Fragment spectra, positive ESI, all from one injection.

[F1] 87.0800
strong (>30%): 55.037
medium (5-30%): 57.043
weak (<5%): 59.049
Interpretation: Ion formula probably C5H11O+. A better scan would help confirm this. Some main peaks are unassigned, so the spectrum may be mixed. Retention time: 728 s.

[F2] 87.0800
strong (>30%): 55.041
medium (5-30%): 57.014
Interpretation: Ion formula C5H11O+; adduct and structure open. A better scan would help confirm this. Some main peaks are unassigned, so the spectrum may be mixed. Retention time: 721 s.

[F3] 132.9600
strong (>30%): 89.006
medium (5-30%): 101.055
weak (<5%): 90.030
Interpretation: Reads as inorganic or metal-containing ion. A better scan would help confirm this. Confidence 0.78. Retention time: 697 s.

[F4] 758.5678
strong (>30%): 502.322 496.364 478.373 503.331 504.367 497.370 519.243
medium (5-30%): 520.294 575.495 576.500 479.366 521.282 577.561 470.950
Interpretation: Ion formula probably C42H81NO8P+. A better scan would help confirm this. Retention time: 712 s.

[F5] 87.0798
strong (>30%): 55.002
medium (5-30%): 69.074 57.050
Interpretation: Ion formula C5H11O+; adduct and structure open. A better scan would help confirm this. Some main peaks are unassigned, so the spectrum may be mixed. Retention time: 797 s.

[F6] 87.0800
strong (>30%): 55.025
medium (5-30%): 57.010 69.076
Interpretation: Ion formula probably C5H11O+. A better scan would help confirm this. Some main peaks are unassigned, so the spectrum may be mixed. Retention time: 726 s.

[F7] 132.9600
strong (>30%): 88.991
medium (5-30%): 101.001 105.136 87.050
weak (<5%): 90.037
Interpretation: Reads as inorganic or metal-containing ion. A better scan would help confirm this. Confidence 0.78. Retention time: 690 s.

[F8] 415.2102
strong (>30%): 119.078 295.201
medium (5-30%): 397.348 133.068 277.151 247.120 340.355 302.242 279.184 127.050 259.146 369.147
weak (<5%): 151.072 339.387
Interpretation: Ion formula probably C24H31O6+. A better scan would help confirm this. Some main peaks are unassigned, so the spectrum may be mixed. Retention time: 691 s.

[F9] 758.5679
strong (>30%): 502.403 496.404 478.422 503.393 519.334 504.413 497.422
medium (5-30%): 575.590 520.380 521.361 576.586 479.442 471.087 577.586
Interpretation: Ion formula probably C42H81NO8P+. A better scan would help confirm this. Confidence 0.67. Retention time: 713 s.
Assigned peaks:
  478.422 C30H56NO3+
  497.422 C30H57O5+
  502.403 C28H57NO4P+
  504.413 C28H59NO4P+
  521.361 C27H54O7P+

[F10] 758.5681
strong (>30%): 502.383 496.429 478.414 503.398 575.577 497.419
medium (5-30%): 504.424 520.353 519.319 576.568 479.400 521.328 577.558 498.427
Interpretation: Ion formula probably C42H81NO8P+. A better scan would help confirm this. Confidence 0.74. Retention time: 705 s.
Assigned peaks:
  497.419 C30H57O5+
  521.328 C26H50O8P+
  575.577 C39H75O2+
  577.558 C38H73O3+

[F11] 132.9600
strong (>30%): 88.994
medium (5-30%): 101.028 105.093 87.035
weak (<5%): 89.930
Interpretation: Reads as inorganic or metal-containing ion. A better scan would help confirm this. Confidence 0.78. Retention time: 688 s.

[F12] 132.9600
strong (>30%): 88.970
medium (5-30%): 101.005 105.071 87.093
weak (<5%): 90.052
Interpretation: Reads as inorganic or metal-containing ion. A better scan would help confirm this. Confidence 0.78. Retention time: 689 s.

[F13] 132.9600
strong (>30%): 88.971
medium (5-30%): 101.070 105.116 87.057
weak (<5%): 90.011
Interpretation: Reads as inorganic or metal-containing ion. A better scan would help confirm this. Confidence 0.78. Retention time: 691 s.

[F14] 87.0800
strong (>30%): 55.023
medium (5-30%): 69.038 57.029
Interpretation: Ion formula probably C5H11O+. A better scan would help confirm this. Some main peaks are unassigned, so the spectrum may be mixed. Retention time: 724 s.

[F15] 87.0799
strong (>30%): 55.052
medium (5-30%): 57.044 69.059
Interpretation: Ion formula probably C5H11O+. Some main peaks are unassigned, so the spectrum may be mixed. Retention time: 793 s.

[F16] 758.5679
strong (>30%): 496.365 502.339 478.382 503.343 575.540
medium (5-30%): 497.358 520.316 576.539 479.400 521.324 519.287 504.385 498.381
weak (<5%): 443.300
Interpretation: Ion formula probably C42H81NO8P+. A better scan would help confirm this. Retention time: 790 s.

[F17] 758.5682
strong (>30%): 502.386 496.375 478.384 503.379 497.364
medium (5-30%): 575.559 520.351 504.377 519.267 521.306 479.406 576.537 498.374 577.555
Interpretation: Ion formula probably C42H81NO8P+. A better scan would help confirm this. Confidence 0.76. Retention time: 706 s.
Assigned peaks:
  479.406 C30H55O4+
  496.375 C25H55NO6P+
  498.374 C28H53NO4P+
  504.377 C27H55NO5P+
  576.537 C37H70NO3+
  577.555 C38H73O3+

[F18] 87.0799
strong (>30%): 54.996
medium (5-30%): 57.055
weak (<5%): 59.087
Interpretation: Ion formula probably C5H11O+. A better scan would help confirm this. Some main peaks are unassigned, so the spectrum may be mixed. Retention time: 719 s.

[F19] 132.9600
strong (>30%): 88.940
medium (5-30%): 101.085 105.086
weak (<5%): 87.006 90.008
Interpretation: Reads as inorganic or metal-containing ion. A better scan would help confirm this. Confidence 0.50. Retention time: 698 s.

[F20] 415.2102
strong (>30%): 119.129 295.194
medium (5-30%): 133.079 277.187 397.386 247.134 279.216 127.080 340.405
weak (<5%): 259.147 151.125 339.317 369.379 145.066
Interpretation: Ion formula probably C24H31O6+. A better scan would help confirm this. Some main peaks are unassigned, so the spectrum may be mixed. Retention time: 688 s.

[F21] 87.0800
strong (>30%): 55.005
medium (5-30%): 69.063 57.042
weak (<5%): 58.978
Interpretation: Ion formula C5H11O+; adduct and structure open. A better scan would help confirm this. Some main peaks are unassigned, so the spectrum may be mixed. Retention time: 720 s.

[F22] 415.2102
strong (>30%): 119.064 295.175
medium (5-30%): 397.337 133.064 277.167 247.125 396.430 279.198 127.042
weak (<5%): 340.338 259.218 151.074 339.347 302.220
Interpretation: Ion formula probably C24H31O6+. A better scan would help confirm this. Some main peaks are unassigned, so the spectrum may be mixed. Retention time: 689 s.

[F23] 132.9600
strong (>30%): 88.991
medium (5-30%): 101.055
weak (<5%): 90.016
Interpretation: Reads as inorganic or metal-containing ion. A better scan would help confirm this. Confidence 0.78. Retention time: 695 s.

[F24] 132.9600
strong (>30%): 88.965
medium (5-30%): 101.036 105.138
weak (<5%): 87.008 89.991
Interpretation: Reads as inorganic or metal-containing ion. A better scan would help confirm this. Confidence 0.78. Retention time: 690 s.

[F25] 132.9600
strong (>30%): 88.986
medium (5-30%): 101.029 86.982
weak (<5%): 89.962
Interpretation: Reads as inorganic or metal-containing ion. Confidence 0.65. Retention time: 693 s.

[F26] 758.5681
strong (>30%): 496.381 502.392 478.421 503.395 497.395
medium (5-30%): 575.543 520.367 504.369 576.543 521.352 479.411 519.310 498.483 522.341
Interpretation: Ion formula probably C42H81NO8P+. A better scan would help confirm this. Retention time: 702 s.

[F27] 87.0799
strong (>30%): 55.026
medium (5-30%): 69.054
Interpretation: Ion formula probably C5H11O+. Some main peaks are unassigned, so the spectrum may be mixed. Retention time: 729 s.

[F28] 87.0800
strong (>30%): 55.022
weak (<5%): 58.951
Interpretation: Ion formula probably C5H11O+. Some main peaks are unassigned, so the spectrum may be mixed. Retention time: 722 s.

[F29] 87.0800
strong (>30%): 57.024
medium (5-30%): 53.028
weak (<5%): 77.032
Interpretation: Ion formula probably C5H11O+. A better scan would help confirm this. Some main peaks are unassigned, so the spectrum may be mixed. Retention time: 725 s.

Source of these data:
Organism: Homo sapiens
Acquired on: LTQ Orbitrap Velos (Thermo Scientific)
Preparation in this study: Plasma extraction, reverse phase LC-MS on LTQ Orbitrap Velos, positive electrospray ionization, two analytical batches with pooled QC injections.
Material: maternal plasma
Project: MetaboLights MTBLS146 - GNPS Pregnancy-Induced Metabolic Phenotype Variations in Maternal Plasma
